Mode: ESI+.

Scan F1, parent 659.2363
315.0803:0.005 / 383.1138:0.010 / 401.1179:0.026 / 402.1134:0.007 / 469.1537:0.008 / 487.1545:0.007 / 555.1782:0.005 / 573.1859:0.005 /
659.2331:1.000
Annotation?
[M+K]+ of C28H44O15; best candidate, uncertain: CC(O)CC(=O)OC(C)CC(=O)OC(C)CC(=O)OC(C)CC(=O)OC(C)CC(=O)OC(C)CC(=O)OC(C)CC(=O)O. Likely class: Carboxylic acids and derivatives. This ion alone may not settle the call. Observed at 1016 s.
Assigned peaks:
- 659.2331 = C28H44KO15+ precursor
- 555.1782 = C24H36KO12+
- 487.1545 = C20H32KO11+
- 469.1537 = C18H29O14+
- 401.1179 = C16H26KO9+
- 383.1138 = C16H24KO8+

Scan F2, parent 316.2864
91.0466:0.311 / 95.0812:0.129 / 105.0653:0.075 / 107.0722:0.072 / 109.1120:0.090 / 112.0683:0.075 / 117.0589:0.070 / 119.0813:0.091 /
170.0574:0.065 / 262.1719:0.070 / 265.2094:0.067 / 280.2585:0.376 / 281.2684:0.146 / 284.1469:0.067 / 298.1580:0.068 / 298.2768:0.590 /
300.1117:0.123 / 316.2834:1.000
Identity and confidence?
Tentative composition C18H38NO3+. Observed at 1019 s.

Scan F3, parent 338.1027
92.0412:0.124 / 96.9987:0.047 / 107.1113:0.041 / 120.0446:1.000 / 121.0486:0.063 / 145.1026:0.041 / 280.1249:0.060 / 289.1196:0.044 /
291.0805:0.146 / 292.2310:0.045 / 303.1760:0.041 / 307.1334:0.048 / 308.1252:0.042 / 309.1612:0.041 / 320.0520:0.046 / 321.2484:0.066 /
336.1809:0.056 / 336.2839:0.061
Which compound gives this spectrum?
[M+H]+ of C19H15NO5; best candidate, uncertain: CC(=Nc1ccccc1C(=O)O)c1c(O)ccc2c(C)cc(=O)oc12. Observed at 1021 s.
Assigned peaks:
- 120.0446 = C7H6NO+

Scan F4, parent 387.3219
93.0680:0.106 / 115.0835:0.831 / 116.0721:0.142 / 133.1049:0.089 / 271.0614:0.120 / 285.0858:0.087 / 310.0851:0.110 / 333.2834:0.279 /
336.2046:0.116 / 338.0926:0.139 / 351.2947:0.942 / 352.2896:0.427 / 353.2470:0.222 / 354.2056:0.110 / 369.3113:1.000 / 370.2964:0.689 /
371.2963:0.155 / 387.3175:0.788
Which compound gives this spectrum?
Likely formula C21H42N2O4 ([M+H]+, ion C21H43N2O4+). Observed at 1024 s.

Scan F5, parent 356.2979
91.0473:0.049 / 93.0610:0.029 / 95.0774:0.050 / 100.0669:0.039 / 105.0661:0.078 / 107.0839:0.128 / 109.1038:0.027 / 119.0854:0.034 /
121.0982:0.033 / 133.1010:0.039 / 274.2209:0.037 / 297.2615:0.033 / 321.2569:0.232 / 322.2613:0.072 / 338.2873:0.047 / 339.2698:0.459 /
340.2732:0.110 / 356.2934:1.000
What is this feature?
Tentative composition C24H38NO+. Observed at 1026 s.
Assigned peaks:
- 356.2934 = C24H38NO+ precursor
- 339.2698 = C24H35O+
- 338.2873 = C24H36N+
- 321.2569 = C24H33+
- 297.2615 = C22H33+
- 133.1010 = C10H13+
- 119.0854 = C9H11+
- 107.0839 = C8H11+

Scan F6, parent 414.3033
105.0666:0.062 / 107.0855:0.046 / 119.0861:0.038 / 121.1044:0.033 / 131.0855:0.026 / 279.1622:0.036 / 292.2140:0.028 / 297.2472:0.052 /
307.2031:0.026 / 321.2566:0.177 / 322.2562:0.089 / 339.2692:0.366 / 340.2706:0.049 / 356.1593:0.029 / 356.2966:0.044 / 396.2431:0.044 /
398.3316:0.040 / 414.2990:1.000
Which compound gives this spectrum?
Tentative composition C26H40NO3+. May be an in-source fragment. Observed at 1038 s.
Assigned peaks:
- 414.2990 = C26H40NO3+ precursor
- 356.2966 = C24H38NO+
- 339.2692 = C24H35O+
- 322.2562 = C23H32N+
- 321.2566 = C24H33+
- 131.0855 = C10H11+
- 119.0861 = C9H11+
- 107.0855 = C8H11+

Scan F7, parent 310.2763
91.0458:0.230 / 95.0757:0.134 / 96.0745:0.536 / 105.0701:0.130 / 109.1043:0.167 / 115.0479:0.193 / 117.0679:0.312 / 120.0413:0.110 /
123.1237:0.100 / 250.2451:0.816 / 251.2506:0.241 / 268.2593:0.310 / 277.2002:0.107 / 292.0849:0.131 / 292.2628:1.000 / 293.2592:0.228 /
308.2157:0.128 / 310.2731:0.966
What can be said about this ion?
Tentative composition C19H36NO2+. Much of the strong signal is not assigned to this ion. Observed at 1042 s.

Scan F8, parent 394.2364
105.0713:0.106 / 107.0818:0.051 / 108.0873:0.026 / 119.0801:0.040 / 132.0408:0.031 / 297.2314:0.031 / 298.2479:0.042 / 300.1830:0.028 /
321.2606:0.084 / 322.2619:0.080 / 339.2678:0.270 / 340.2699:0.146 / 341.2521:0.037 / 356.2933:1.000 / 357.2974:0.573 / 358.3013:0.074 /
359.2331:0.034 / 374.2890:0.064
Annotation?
Composition C18H37NO6P+; not identified further. This ion alone may not settle the call. Much of the strong signal is not assigned to this ion. Observed at 1054 s.

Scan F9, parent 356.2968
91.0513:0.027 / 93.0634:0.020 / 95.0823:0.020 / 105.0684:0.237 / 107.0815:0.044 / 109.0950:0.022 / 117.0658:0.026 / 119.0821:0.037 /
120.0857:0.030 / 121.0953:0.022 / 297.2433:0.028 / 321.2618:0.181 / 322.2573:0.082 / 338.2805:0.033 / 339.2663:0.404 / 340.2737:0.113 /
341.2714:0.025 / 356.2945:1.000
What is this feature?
Tentative composition C24H38NO+. Observed at 1056 s.
Assigned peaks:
- 356.2945 = C24H38NO+ precursor
- 339.2663 = C24H35O+
- 321.2618 = C24H33+
- 105.0684 = C8H9+

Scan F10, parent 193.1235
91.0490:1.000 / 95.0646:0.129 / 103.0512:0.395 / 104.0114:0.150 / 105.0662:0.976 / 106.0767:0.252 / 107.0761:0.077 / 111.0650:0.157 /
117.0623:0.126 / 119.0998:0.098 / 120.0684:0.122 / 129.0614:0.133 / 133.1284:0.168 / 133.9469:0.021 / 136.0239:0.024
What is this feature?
Tentative composition C12H17O2+. A better scan would help confirm this. Much of the strong signal is not assigned to this ion. Observed at 1060 s.

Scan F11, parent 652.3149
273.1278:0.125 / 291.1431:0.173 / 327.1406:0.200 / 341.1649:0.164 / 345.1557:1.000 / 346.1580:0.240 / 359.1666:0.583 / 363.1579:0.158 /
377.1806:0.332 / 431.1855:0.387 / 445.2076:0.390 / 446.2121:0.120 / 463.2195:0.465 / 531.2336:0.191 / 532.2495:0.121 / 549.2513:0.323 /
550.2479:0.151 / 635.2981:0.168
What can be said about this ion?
Formula candidates: C29H51NO13P+ (score 0.22, explains 96%); C36H46NO10+ (score 0.14, explains 96%). Observed at 1069 s.

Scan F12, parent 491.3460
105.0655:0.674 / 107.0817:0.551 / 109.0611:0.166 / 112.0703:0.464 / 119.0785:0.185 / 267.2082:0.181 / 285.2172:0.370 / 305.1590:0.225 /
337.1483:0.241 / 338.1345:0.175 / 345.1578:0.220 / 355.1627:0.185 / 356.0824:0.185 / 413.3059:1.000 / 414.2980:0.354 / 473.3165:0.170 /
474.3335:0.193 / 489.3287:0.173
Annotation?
Unknown. Observed at 1080 s.

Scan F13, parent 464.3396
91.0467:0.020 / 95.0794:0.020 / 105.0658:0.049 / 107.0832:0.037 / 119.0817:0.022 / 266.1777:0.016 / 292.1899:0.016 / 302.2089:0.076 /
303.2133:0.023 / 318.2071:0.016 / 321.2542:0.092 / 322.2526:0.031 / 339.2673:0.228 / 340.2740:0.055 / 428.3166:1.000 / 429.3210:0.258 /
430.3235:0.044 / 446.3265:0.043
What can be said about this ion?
Likely CC(CCC(=O)NCCC(=O)O)C1CCC2C3CCC4CC(O)CCC4(C)C3CC(O)C12C or a close isomer (C27H45NO5, [M+H]+). Likely class: Steroids and steroid derivatives. Observed at 1082 s.
Assigned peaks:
- 446.3265 = C27H44NO4+
- 428.3166 = C27H42NO3+
- 339.2673 = C24H35O+

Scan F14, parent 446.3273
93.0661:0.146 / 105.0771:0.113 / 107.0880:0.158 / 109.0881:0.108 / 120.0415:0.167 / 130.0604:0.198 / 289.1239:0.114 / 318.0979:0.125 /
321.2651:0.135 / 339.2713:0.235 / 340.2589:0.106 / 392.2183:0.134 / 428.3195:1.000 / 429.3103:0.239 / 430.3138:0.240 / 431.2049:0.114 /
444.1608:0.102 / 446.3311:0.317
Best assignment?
Tentative composition C27H44NO4+. Observed at 1083 s.
Assigned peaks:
- 446.3311 = C27H44NO4+ precursor
- 428.3195 = C27H42NO3+
- 339.2713 = C24H35O+

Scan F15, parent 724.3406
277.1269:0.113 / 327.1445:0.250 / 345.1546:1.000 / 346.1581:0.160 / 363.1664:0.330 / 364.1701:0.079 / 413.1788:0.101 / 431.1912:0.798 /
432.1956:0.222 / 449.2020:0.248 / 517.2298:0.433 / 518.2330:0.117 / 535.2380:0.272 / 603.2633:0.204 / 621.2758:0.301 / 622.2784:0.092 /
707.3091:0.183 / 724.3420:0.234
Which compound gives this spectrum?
Mass differences fit NH3 to 707.3091. Formula candidates: C32H54NO17+ (score 0.39, explains 100%). Observed at 1093 s.

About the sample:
The study covers: Salinispora, Pseudomonas stutzeri, Pseudomonas plecoglossicida, Bacillus velezensis
Mass spectrometer: micrOTOF-Q II
Preparation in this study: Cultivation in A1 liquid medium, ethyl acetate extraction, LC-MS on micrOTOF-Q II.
Medium: A1 liquid medium
Extract: ethyl acetate
Material: culture extract
Title: Dataset Creation from GNPS Molcular Networking - LOTE03
Repository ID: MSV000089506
